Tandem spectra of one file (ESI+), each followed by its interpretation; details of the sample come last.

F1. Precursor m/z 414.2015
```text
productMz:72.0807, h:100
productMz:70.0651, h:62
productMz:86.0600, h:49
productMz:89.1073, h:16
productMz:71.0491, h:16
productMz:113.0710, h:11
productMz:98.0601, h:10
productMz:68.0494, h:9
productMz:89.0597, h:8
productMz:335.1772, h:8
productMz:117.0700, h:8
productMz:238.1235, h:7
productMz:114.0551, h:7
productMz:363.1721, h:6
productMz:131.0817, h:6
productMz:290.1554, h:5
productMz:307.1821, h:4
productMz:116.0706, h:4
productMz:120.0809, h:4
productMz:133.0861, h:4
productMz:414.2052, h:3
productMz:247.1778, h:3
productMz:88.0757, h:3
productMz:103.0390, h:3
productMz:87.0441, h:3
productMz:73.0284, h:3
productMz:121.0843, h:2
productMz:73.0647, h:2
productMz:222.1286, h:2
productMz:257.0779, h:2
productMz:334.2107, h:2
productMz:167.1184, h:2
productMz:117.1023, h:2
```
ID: Low-mass fragments fit 131.0817 C5H11N2O2+, 117.0700 C9H9+, 114.0551 C5H8NO2+, 113.0710 C5H9N2O+, 98.0601 C5H8NO+, 89.1073 C4H13N2+, 89.0597 C4H9O2+, 86.0600 C4H8NO+, 72.0807 C4H10N+, 71.0491 C4H7O+, 70.0651 C4H8N+, 68.0494 C4H6N+. Commonly read as 70.0651 (proline immonium), though other structures fit. No formula scored well. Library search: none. Observed at 4.9 min.

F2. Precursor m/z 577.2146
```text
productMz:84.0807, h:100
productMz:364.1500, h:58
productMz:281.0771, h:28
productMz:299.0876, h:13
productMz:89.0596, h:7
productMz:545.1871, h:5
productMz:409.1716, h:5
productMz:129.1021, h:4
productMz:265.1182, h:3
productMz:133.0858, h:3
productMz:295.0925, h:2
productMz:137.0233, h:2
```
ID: Low-mass fragments fit 89.0596 C4H9O2+, 84.0807 C5H10N+. Commonly read as 84.0807 (lysine or pipecolate immonium), though other structures fit. No formula scored well. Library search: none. Observed at 4.9 min.

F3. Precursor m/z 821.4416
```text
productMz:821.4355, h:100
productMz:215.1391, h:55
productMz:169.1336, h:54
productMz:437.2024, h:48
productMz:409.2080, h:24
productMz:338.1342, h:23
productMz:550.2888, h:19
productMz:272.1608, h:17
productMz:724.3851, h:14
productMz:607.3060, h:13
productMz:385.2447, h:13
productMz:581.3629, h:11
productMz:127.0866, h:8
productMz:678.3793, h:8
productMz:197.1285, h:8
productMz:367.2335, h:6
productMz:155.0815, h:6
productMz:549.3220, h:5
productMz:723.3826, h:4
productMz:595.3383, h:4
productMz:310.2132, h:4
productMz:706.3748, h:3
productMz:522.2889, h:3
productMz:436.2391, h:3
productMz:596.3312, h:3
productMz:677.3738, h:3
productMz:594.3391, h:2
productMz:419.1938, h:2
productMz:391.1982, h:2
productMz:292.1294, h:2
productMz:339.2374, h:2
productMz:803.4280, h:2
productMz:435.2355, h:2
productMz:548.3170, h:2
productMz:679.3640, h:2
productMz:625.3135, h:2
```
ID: Low-mass fragments fit 169.1336 C9H17N2O+, 155.0815 C7H11N2O2+, 127.0866 C6H11N2O+. No formula scored well. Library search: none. Observed at 5.0 min.

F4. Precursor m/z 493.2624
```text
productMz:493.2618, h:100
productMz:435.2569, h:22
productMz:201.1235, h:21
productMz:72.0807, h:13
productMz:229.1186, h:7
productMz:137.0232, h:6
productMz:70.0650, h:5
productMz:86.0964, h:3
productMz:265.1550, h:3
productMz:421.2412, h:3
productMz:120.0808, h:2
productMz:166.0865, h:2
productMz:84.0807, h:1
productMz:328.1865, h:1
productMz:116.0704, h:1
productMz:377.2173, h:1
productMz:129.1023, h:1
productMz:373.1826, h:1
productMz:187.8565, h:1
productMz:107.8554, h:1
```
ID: Low-mass fragments fit 166.0865 C9H12NO2+, 120.0808 C8H10N+, 86.0964 C5H12N+, 84.0807 C5H10N+, 72.0807 C4H10N+, 70.0650 C4H8N+. Commonly read as 70.0650 (proline immonium), though other structures fit. No formula scored well. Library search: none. Observed at 5.0 min.

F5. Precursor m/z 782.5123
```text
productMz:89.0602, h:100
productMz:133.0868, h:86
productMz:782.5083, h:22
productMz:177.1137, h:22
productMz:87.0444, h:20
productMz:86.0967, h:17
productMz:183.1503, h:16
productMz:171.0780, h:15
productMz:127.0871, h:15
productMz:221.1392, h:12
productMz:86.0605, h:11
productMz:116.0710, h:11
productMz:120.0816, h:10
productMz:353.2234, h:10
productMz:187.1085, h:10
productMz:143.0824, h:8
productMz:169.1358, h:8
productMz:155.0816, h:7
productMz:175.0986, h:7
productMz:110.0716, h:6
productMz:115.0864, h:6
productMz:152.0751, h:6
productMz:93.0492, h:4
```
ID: Low-mass fragments fit 155.0816 C7H11N2O2+, 127.0871 C6H11N2O+, 116.0710 C5H10NO2+, 115.0864 C5H11N2O+, 110.0716 C5H8N3+, 89.0602 C4H9O2+, 87.0444 C4H7O2+, 86.0967 C5H12N+, 86.0605 C4H8NO+. Commonly read as 89.0602 (polyethylene glycol unit), 86.0967 (leucine or isoleucine immonium), though other structures fit. No formula scored well. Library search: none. Observed at 5.1 min.

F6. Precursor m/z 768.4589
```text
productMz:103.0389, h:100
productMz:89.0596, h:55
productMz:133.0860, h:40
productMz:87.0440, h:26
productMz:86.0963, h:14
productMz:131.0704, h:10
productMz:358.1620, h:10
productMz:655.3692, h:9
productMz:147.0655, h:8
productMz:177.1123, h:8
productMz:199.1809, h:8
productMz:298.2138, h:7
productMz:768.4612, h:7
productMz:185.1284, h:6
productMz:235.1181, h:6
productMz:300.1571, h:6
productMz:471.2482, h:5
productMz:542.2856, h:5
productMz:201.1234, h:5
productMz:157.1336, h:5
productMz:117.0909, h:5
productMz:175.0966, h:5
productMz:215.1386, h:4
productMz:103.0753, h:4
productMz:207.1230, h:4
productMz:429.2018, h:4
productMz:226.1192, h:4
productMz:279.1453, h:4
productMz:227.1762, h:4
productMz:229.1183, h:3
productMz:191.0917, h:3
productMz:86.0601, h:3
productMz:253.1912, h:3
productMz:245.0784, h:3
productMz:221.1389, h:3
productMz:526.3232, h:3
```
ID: Low-mass fragments fit 157.1336 C8H17N2O+, 147.0655 C6H11O4+, 131.0704 C6H11O3+, 117.0909 C6H13O2+, 103.0389 C4H7O3+, 89.0596 C4H9O2+, 87.0440 C4H7O2+, 86.0963 C5H12N+. Commonly read as 89.0596 (polyethylene glycol unit), though other structures fit. No formula scored well. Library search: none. Observed at 5.1 min.

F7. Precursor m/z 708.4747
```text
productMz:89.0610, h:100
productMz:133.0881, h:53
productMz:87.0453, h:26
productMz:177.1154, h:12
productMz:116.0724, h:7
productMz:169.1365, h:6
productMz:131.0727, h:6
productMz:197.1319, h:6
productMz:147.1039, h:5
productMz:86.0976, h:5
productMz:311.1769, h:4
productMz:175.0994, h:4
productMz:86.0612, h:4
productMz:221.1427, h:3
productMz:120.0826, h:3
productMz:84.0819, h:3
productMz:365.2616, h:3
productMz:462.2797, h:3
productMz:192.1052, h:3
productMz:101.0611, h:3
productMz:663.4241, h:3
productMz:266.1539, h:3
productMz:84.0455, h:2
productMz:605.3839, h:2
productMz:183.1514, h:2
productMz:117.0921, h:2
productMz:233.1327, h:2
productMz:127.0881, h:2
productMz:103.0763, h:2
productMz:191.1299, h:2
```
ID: Tentative composition C32H70NO15+. This spectrum alone may not be enough to confirm it. Observed at 5.1 min.

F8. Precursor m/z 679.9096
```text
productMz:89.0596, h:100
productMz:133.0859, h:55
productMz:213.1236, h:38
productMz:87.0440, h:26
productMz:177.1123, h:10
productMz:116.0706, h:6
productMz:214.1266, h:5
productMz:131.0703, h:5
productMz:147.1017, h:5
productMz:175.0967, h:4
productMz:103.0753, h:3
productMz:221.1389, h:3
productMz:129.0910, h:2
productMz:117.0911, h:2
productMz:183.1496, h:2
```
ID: Low-mass fragments fit 131.0703 C6H11O3+, 116.0706 C5H10NO2+, 89.0596 C4H9O2+, 87.0440 C4H7O2+. Commonly read as 89.0596 (polyethylene glycol unit), though other structures fit. No formula scored well. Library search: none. Observed at 5.1 min.

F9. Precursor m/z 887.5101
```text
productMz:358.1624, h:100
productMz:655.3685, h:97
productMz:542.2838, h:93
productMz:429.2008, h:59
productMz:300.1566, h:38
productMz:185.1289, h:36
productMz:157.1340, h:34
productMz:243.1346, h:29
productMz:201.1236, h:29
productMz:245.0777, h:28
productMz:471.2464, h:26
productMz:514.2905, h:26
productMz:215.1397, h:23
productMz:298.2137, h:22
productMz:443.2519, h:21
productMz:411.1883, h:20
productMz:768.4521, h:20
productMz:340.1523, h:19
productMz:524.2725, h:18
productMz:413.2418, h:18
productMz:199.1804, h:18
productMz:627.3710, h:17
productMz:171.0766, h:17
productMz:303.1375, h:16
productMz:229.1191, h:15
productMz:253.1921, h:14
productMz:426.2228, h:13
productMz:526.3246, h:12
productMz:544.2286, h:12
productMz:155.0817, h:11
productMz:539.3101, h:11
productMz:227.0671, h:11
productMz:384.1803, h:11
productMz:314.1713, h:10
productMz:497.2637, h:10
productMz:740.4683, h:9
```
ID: Low-mass fragments fit 171.0766 C7H11N2O3+, 157.1340 C8H17N2O+, 155.0817 C7H11N2O2+. No formula scored well. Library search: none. Observed at 5.1 min.

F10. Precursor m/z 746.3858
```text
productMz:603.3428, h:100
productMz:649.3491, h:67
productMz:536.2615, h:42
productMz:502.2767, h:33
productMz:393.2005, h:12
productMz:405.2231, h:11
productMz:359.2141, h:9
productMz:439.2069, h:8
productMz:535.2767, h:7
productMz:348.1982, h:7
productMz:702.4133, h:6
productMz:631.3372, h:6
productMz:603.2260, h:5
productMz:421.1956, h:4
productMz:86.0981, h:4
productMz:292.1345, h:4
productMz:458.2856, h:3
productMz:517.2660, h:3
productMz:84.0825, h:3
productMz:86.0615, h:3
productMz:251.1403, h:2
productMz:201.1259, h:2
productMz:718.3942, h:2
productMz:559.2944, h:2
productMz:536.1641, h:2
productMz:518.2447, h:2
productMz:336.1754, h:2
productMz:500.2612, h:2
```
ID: Tentative composition C37H53N7NaO8+. Another ion of the same compound would help confirm this. (p = 0.55). Observed at 5.1 min.

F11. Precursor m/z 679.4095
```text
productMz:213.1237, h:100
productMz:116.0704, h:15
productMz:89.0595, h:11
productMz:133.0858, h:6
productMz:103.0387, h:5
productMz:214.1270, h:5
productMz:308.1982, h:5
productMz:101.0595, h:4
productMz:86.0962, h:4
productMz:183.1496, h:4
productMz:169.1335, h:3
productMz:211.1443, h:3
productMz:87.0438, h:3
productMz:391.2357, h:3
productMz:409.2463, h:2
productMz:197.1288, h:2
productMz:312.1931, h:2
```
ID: Low-mass fragments fit 116.0704 C5H10NO2+, 103.0387 C4H7O3+, 89.0595 C4H9O2+. No formula scored well. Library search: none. Observed at 5.1 min.

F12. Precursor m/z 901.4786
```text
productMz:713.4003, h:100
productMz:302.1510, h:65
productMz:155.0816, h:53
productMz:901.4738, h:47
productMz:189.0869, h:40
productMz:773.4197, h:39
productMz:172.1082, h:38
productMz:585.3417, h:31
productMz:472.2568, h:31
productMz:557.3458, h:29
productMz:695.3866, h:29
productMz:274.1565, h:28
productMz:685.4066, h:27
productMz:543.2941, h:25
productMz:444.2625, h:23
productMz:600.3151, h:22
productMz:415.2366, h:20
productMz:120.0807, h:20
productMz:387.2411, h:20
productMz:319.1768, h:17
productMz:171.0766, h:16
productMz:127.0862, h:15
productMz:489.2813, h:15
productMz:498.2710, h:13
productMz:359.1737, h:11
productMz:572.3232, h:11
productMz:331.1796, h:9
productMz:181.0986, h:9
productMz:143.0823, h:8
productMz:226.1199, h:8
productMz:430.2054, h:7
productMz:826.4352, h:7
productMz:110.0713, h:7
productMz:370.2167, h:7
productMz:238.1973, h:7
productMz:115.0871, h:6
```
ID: Tentative composition C40H66N10NaO12+. Another ion of the same compound would help confirm this. (p = 0.66). Observed at 5.1 min.
Assigned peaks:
- 110.0713 = C5H8N3+
- 115.0871 = C5H11N2O+
- 120.0807 = C8H10N+
- 127.0862 = C6H11N2O+
- 155.0816 = C7H11N2O2+
- 171.0766 = C7H11N2O3+
- 172.1082 = C7H14N3O2+
- 226.1199 = C13H17NNaO+
- 274.1565 = C18H21NNa+
- 319.1768 = C16H23N4O3+
- 901.4738 = C40H66N10NaO12+ (precursor)

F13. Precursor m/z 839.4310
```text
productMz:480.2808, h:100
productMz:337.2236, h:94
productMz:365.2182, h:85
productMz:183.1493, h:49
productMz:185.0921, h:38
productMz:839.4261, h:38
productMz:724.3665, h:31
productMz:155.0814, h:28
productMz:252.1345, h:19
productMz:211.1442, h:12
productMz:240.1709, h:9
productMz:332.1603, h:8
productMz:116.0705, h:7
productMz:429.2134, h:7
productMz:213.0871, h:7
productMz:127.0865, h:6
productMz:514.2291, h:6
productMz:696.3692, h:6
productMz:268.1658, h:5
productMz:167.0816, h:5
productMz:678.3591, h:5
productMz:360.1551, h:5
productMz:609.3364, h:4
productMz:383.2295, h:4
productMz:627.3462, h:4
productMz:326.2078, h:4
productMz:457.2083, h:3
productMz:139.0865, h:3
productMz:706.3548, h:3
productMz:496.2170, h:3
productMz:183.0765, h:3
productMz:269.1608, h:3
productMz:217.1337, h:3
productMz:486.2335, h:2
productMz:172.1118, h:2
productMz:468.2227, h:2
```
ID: Low-mass fragments fit 155.0814 C7H11N2O2+, 127.0865 C6H11N2O+, 116.0705 C5H10NO2+. No formula scored well. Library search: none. Observed at 5.2 min.

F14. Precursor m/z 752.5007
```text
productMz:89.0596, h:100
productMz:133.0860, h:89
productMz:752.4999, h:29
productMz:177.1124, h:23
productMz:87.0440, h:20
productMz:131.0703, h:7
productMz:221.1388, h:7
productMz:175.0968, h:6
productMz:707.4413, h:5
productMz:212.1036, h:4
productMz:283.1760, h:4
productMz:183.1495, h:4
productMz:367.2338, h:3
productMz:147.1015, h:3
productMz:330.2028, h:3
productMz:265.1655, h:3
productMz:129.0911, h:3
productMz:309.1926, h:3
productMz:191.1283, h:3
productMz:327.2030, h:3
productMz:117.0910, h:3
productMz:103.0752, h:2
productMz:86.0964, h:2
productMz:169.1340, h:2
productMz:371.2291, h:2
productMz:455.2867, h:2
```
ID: C34H74NO16+; most likely C34H70O16 as [M+NH4]+. No structure assigned. (p = 0.80). Observed at 5.2 min.
Assigned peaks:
- 87.0440 = C4H7O2+
- 89.0596 = C4H9O2+
- 131.0703 = C6H11O3+
- 175.0968 = C8H15O4+
- 221.1388 = C10H21O5+
- 707.4413 = C32H67O16+ (C2H7N lost)
- 752.4999 = C34H74NO16+ (precursor)

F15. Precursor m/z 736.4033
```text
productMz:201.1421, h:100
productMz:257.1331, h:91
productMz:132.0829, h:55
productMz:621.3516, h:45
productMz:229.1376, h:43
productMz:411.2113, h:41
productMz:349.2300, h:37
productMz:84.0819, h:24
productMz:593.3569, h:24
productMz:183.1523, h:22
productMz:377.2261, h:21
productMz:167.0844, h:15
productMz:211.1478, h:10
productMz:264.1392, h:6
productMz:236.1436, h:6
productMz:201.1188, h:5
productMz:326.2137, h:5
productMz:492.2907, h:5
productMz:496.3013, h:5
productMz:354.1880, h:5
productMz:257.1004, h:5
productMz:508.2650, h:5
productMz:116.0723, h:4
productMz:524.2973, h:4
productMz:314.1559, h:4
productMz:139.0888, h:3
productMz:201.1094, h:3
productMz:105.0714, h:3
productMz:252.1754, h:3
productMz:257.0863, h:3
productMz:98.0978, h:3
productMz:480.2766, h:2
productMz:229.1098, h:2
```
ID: Tentative composition C36H55N7NaO8+. Another ion of the same compound would help confirm this. (p = 0.66). Observed at 5.2 min.
Assigned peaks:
- 211.1478 = C16H19+
- 229.1376 = C6H18N6NaO2+
- 236.1436 = C17H18N+
- 314.1559 = C10H24N3O8+
- 326.2137 = C10H28N7O5+

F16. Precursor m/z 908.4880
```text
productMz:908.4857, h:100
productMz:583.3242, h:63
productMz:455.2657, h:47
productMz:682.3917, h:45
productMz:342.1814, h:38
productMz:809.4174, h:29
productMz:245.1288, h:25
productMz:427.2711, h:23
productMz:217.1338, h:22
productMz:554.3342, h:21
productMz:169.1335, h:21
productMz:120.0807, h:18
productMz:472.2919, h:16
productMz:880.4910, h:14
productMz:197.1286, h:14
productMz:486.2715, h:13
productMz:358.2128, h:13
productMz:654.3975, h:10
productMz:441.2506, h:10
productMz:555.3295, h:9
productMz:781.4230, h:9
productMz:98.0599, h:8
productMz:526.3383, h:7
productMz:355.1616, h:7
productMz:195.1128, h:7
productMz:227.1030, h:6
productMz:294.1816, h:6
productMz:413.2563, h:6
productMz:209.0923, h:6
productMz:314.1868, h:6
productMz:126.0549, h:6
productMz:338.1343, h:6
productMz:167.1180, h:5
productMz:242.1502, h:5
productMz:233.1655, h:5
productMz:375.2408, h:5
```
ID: Neutral losses: CO to 880.4910. Low-mass fragments fit 169.1335 C9H17N2O+, 167.1180 C9H15N2O+, 126.0549 C6H8NO2+, 120.0807 C8H10N+, 98.0599 C5H8NO+. Commonly read as 120.0807 (phenylalanine immonium), though other structures fit. No formula scored well. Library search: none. Observed at 5.3 min.

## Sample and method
Species: Burkholderia
Mass spectrometer: Orbitrap ID-X
Sample: method: Orbitrap ID-X LC-MS/MS; medium: M9; extract: XAD resin
Title: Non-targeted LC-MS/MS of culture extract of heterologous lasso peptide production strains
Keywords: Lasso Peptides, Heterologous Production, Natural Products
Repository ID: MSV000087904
